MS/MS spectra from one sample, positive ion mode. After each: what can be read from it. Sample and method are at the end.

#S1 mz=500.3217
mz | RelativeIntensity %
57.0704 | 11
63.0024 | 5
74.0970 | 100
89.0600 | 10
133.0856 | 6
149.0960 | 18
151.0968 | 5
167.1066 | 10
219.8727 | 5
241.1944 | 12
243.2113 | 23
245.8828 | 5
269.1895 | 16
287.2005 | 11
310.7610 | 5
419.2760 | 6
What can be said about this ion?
Fragments with one fitting formula: 151.0968 C6H15O4+, 149.0960 C10H13O+, 89.0600 C4H9O2+, 74.0970 C4H12N+, 57.0704 C4H9+. Retention time: 493 s.

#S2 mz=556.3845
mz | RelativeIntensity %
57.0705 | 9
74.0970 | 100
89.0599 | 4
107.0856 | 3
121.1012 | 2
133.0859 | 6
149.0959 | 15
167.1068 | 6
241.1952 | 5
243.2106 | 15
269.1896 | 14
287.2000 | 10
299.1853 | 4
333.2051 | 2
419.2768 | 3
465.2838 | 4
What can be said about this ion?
Fragments with one fitting formula: 149.0959 C10H13O+, 133.0859 C6H13O3+, 74.0970 C4H12N+, 57.0705 C4H9+. Retention time: 494 s.

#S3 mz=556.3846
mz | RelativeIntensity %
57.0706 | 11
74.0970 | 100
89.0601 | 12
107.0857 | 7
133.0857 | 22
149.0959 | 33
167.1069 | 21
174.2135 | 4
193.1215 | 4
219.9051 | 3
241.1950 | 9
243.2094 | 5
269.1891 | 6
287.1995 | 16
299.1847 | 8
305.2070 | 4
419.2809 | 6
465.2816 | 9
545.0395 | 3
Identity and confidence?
Fragments with one fitting formula: 149.0959 C10H13O+, 133.0857 C6H13O3+, 107.0857 C8H11+, 89.0601 C4H9O2+, 74.0970 C4H12N+. Possible markers: 133.0857 (polyethylene glycol unit). Retention time: 516 s.

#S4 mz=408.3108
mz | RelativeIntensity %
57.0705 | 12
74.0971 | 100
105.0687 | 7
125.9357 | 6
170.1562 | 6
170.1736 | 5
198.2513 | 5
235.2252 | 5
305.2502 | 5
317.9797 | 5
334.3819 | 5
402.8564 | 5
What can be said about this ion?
The ion is C24H42NO4+. A better scan would help confirm this. Confidence 0.95. Retention time: 533 s.
Fragment ions: 74.0971 C4H12N+; 57.0705 C4H9+

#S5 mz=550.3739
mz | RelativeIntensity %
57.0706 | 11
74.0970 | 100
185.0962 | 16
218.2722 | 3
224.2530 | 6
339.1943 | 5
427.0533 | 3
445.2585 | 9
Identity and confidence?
Formula candidates: C31H52NO7+ (score 0.51, explains 49%). Assuming C31H52NO7+: fragment formulas: 185.0962 C13H13O+, 74.0970 C4H12N+, 57.0706 C4H9+. Retention time: 539 s.

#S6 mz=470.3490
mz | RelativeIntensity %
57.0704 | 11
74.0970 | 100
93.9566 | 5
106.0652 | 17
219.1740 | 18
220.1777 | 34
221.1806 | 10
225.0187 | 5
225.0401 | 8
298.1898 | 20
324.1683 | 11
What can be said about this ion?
Fragments with one fitting formula: 106.0652 C7H8N+, 74.0970 C4H12N+, 57.0704 C4H9+. Retention time: 556 s.

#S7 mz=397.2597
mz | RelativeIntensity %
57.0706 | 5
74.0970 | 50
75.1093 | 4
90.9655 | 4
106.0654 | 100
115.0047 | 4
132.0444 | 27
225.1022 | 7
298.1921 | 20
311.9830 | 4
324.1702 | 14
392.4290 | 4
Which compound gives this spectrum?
[M+H]+ of C23H32N4O2; best candidate, uncertain: CCCCNC(=O)Nc1ccc(Cc2ccc(NC(=O)NCCCC)cc2)cc1. Confidence 0.50. Retention time: 557 s.
Chance of each structure for C23H32N4O2 [M+H]+: CCCCNC(=O)Nc1ccc(Cc2ccc(NC(=O)NCCCC)cc2)cc1, p=0.50; CC(C)CNC(=O)Nc1ccc(Cc2ccc(NC(=O)NCC(C)C)cc2)cc1, p=0.13; something else, p=0.37
Fragment ions: 298.1921 C18H24N3O+ (C5H9NO lost); 225.1022 C14H13N2O+; 132.0444 C8H6NO+; 106.0654 C7H8N+; 74.0970 C4H12N+; 57.0706 C4H9+

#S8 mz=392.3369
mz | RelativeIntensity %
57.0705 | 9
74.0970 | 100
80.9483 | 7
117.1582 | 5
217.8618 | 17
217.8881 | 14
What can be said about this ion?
Fragments with one fitting formula: 74.0970 C4H12N+. Formula candidates: C21H46NO5+ (score 0.48, explains 39%). Retention time: 629 s.

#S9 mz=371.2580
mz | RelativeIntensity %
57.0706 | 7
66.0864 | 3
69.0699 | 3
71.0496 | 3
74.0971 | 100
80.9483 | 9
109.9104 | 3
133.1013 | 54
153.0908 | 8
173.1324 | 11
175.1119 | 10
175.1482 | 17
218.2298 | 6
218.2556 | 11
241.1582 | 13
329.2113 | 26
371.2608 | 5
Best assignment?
The ion is C24H35O3+. Retention time: 630 s.

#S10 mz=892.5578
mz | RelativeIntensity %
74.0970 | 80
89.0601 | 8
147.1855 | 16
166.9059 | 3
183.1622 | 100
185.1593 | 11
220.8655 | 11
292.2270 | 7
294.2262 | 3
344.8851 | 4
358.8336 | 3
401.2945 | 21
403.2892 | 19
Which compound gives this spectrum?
Fragments with one fitting formula: 89.0601 C4H9O2+, 74.0970 C4H12N+. Retention time: 648 s.

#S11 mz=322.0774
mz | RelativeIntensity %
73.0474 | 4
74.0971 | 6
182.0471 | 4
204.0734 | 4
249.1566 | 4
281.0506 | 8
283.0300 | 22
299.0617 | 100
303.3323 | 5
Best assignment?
Reads as siloxane background ion. Confidence 0.95. Retention time: 787 s.

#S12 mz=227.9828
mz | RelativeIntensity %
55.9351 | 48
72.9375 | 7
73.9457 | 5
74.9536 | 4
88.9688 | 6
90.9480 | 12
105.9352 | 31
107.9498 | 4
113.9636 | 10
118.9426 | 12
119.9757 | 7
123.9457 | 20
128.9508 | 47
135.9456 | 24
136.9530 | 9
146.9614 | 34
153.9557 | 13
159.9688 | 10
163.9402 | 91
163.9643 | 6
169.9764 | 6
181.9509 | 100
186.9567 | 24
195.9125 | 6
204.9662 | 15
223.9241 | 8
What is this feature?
Reads as inorganic or metal-containing ion. Confidence 0.80. Retention time: 841 s.

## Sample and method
Source given for the study: environmental samples
Mass spectrometer: Q Exactive
Study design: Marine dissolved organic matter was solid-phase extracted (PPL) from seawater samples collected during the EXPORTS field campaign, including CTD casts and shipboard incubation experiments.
Method: LC-MS/MS positive mode, Q Exactive
Material: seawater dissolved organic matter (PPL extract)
Setting: shipboard incubation experiment
Dataset: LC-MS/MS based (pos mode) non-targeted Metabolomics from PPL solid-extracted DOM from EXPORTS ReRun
